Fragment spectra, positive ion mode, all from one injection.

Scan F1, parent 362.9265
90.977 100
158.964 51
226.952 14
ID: Likely salt cluster ion: C5H5O10Na6+. Elutes at 26 s.

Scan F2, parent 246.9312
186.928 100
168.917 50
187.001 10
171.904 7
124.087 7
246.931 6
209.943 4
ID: Reads as inorganic or metal-containing ion. Elutes at 31 s.

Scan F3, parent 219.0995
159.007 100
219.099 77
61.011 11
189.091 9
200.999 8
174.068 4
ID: Likely formula C11H16O3 ([M+Na]+, ion C11H16NaO3+). Elutes at 90 s.

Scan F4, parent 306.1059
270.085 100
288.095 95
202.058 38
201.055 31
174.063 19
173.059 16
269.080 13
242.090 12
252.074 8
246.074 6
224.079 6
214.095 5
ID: Losses from the precursor: H2O to 288.095, 2 H2O to 270.085, CH2O2 + H2O to 242.090, C5H8O4 to 174.063. Ranked ion formulas (unconfirmed): C12H17N3NaO5+ (score 0.15, explains 73%). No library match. Elutes at 113 s.

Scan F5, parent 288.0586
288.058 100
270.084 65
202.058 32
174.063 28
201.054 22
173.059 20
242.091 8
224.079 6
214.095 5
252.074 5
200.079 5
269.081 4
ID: Ion formula probably C15H11O6+. The selected precursor is its M+1 isotope peak. Elutes at 120 s.

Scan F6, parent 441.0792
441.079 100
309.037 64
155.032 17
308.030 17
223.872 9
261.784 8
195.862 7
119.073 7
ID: Likely formula C20H18O10 ([M+Na]+, ion C20H18NaO10+). Elutes at 135 s.
Chance of each structure for C20H18O10 [M+Na]+: Kaempferol-3-O-arabinoside, O=c1c(OC2OCC(O)C(O)C2O)c(-c2ccc(O)cc2)oc2cc(O)cc(O)c12 6% | Juglanin, O=c1c(OC2OC(CO)C(O)C2O)c(-c2ccc(O)cc2)oc2cc(O)cc(O)c12 6% | none of these 88%
Fragment ions: 441.079 precursor | 309.037 C15H10NaO6+ | 308.030 C15H9NaO6+• | 155.032 C5H8NaO4+

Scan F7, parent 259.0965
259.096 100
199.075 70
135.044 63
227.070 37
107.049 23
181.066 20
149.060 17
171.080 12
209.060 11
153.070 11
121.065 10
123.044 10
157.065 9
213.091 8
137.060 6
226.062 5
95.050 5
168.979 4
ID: Likely Isorhapontigenin, COc1cc(C=Cc2cc(O)cc(O)c2)ccc1O or a close isomer (C15H14O4, [M+H]+). Class: Stilbenes. Elutes at 181 s.
Chance of each structure for C15H14O4 [M+H]+: Rhapontigenin, COc1ccc(C=Cc2cc(O)cc(O)c2)cc1O 18% | Isorhapontigenin, COc1cc(C=Cc2cc(O)cc(O)c2)ccc1O 11% | none of these 71%
Fragment ions: 259.096 precursor | 227.070 C14H11O3+ loss of CH4O | 213.091 C14H13O2+ loss of CH2O2 | 209.060 C14H9O2+ loss of CH6O2 | 199.075 C13H11O2+ loss of C2H4O2 | 181.066 C13H9O+ loss of C2H6O3 | 171.080 C12H11O+ loss of C3H4O3 | 157.065 C11H9O+ | 153.070 C12H9+ | 149.060 C9H9O2+ | 137.060 C8H9O2+ | 135.044 C8H7O2+ | 123.044 C7H7O2+ | 121.065 C8H9O+ | 107.049 C7H7O+ | 95.050 C6H7O+

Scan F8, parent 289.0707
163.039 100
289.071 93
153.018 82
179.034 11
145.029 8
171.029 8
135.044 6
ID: Likely Eriodictyol, O=C1CC(c2ccc(O)c(O)c2)Oc2cc(O)cc(O)c21 or a close isomer (C15H12O6, [M+H]+). Class: Linear 1,3-diarylpropanoids. Elutes at 182 s.
Chance of each structure for C15H12O6 [M+H]+: Eriodictyol, O=C1CC(c2ccc(O)c(O)c2)Oc2cc(O)cc(O)c21 27% | 2',3,4,4',6'-pentahydroxychalcone, O=C(C=Cc1ccc(O)c(O)c1)c1c(O)cc(O)cc1O 22% | none of these 51%
Fragment ions: 289.071 precursor | 179.034 C9H7O4+ | 171.029 C7H7O5+ | 163.039 C9H7O3+ | 153.018 C7H5O4+ | 145.029 C9H5O2+ | 135.044 C8H7O2+

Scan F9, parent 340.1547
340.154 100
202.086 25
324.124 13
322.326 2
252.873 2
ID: Likely papaverine, COc1ccc(Cc2nccc3cc(OC)c(OC)cc23)cc1OC or a close isomer (C20H21NO4, [M+H]+). Class: Isoquinolines and derivatives. Elutes at 218 s.
Chance of each structure for C20H21NO4 [M+H]+: papaverine, COc1ccc(Cc2nccc3cc(OC)c(OC)cc23)cc1OC 44% | COc1ccc(Cc2cncc3cc(OC)c(OC)cc23)cc1OC 23% | 3-[(3,4-dimethoxyphenyl)methyl]-6,7-dimethoxyisoquinoline, COc1ccc(Cc2cc3cc(OC)c(OC)cc3cn2)cc1OC 5% | none of these 28%
Fragment ions: 340.154 precursor | 324.124 C19H18NO4+ loss of CH4 | 202.086 C12H12NO2+

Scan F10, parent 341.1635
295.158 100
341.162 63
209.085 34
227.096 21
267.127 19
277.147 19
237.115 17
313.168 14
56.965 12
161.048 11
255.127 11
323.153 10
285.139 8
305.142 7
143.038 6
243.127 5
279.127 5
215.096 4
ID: Likely calcium adduct ion: CaC16H29O5+. Elutes at 233 s.

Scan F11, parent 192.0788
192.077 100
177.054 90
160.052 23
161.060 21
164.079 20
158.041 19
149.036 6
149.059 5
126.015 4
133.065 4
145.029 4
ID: Losses from the precursor: CH4O to 160.052. Ranked ion formulas (unconfirmed): C8H15ClNO2+ (score 0.09, explains 59%). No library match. Elutes at 240 s.

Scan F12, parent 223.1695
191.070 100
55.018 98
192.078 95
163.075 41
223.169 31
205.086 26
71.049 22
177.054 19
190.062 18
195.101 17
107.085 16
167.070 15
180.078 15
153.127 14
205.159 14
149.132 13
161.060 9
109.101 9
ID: Ion formula probably C14H23O2+. Much of the strong signal is not assigned to this ion. Elutes at 248 s.

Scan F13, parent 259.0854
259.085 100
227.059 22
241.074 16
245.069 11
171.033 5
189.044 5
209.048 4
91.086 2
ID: Reads as metal adduct ion. Elutes at 260 s.

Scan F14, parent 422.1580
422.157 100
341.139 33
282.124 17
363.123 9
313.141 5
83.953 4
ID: Ion formula probably C22H25NNaO6+. Elutes at 285 s.
Chance of each structure for C22H25NO6 [M+Na]+: COc1cc2c(c(OC)c1OC)-c1ccc(=O)c(OC)cc1C(NC(C)=O)CC2 14% | Allocolchicin, COC(=O)c1ccc2c(c1)C(NC(C)=O)CCc1cc(OC)c(OC)c(OC)c1-2 14% | COC(=O)c1ccc2c(c1)-c1c(cc(OC)c(OC)c1OC)CCC2NC(C)=O (in silico) 6% | COC(=O)c1ccc2c(c1)C(NC(C)=O)CCc1c-2cc(OC)c(OC)c1OC 4% | none of these 62%
Fragment ions: 422.157 precursor | 363.123 C22H19O5+ loss of H6NNaO | 341.139 C20H21O5+ loss of C2H4NNaO | 313.141 C17H22NaO4+ | 282.124 C19H17NNa+

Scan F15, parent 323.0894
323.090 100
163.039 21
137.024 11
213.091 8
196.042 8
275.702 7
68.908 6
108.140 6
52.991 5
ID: Ion formula probably C17H16NaO5+. Elutes at 323 s.
Fragment ions: 323.090 precursor | 213.091 C14H13O2+ | 163.039 C9H7O3+ | 137.024 C7H5O3+

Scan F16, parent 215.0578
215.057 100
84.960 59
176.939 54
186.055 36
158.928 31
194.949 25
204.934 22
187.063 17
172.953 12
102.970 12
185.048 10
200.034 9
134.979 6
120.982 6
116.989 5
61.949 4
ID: Reads as metal adduct ion. Elutes at 349 s.

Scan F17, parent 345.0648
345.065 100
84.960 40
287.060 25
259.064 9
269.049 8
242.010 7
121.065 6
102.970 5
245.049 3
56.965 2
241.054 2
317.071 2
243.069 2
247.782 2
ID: Losses from the precursor: C3H2O3 to 259.064. Fragments with one fitting formula: 121.065 C8H9O+. No confident formula. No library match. Elutes at 398 s.

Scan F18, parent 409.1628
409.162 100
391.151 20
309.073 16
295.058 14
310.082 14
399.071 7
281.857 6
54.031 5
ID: Ion formula probably C22H26NaO6+. Elutes at 405 s.
Fragment ions: 409.162 precursor | 391.151 C22H24NaO5+ loss of H2O | 310.082 C16H15NaO5+• | 309.073 C16H14NaO5+ | 295.058 C15H12NaO5+

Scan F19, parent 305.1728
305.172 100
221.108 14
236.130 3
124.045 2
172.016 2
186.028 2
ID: The ion is C16H26NaO4+. This ion alone may not settle the call. Elutes at 423 s.

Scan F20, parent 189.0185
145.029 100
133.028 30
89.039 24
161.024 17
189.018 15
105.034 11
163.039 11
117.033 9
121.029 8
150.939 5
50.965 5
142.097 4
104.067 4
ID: Likely formula C10H4O4 ([M+H]+, ion C10H5O4+). Elutes at 434 s.
Chance of each structure for C10H4O4 [M+H]+: furo[3,2-e][1]benzofuran-4,5-dione, O=C1C(=O)c2occc2-c2ccoc21 10% | none of these 90%
Fragment ions: 189.018 precursor | 161.024 C9H5O3+ loss of CO | 145.029 C9H5O2+ loss of CO2 | 133.028 C8H5O2+ loss of C2O2 | 117.033 C8H5O+ loss of C2O3 | 105.034 C7H5O+ loss of C3O3 | 89.039 C7H5+ loss of C3O4

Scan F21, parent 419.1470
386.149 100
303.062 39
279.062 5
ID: Ranked ion formulas (unconfirmed): C23H24NaO6+ (score 0.49, explains 74%); C18H28O9P+ (score 0.33, explains 74%); C20H28KO7+ (score 0.10, explains 74%). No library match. Elutes at 451 s.

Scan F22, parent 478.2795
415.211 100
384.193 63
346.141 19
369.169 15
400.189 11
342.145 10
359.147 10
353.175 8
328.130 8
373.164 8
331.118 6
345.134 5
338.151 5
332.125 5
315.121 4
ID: [M+NH4]+ of C26H36O7; best candidate, uncertain: Marlignan J, CCOC1c2cc(OC)c(OC)c(OC)c2-c2c(cc(OC)c(OC)c2OC)CC(C)C1C. Class: Tannins. Elutes at 463 s.
Chance of each structure for C26H36O7 [M+NH4]+: Marlignan J, CCOC1c2cc(OC)c(OC)c(OC)c2-c2c(cc(OC)c(OC)c2OC)CC(C)C1C 61% | none of these 39%
Fragment ions: 415.211 C24H31O6+ loss of C2H9NO | 400.189 C23H28O6+• | 384.193 C23H28O5+• | 346.141 C19H22O6+•

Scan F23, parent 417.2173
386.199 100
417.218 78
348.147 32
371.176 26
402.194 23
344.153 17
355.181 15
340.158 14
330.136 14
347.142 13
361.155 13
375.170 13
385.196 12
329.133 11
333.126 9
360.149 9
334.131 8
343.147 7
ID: Losses from the precursor: C3H6 to 375.170, C2H6O to 371.176, C4H8 to 361.155. No confident formula. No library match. Elutes at 465 s.

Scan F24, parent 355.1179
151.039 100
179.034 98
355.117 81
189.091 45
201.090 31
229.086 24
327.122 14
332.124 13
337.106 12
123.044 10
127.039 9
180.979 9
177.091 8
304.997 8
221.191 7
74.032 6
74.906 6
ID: Tentatively CC1(C)C=Cc2c(ccc(C3COc4cc(O)cc(O)c4C3=O)c2O)O1 or a related isomer (C20H18O6, [M+H]+). Class: Isoflavonoids. Elutes at 474 s.
Chance of each structure for C20H18O6 [M+H]+: CC1(C)C=Cc2c(ccc(C3COc4cc(O)cc(O)c4C3=O)c2O)O1 25% | CC1(C)C=Cc2c(O)ccc(C3COc4cc(O)cc(O)c4C3=O)c2O1 20% | CC1(C)C=Cc2cc(C3COc4cc(O)cc(O)c4C3=O)cc(O)c2O1 12% | none of these 43%
Fragment ions: 355.117 precursor | 337.106 C20H17O5+ loss of H2O | 327.122 C19H19O5+ loss of CO | 229.086 C14H13O3+ | 201.090 C13H13O2+ | 189.091 C12H13O2+ | 179.034 C9H7O4+ | 177.091 C11H13O2+ | 151.039 C8H7O3+ | 127.039 C6H7O3+ | 123.044 C7H7O2+

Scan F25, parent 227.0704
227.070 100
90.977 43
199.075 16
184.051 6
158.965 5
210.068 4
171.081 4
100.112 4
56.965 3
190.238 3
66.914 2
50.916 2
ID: The ion is C14H11O3+. This scan alone may not settle the call. Elutes at 493 s.

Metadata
MS platform: Q Exactive
Preparation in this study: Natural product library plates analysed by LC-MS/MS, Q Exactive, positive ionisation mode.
Sample metadata: method: Q Exactive, positive mode; material: natural product library plate
Title: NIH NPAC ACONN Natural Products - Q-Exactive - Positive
Tags: Natural Products
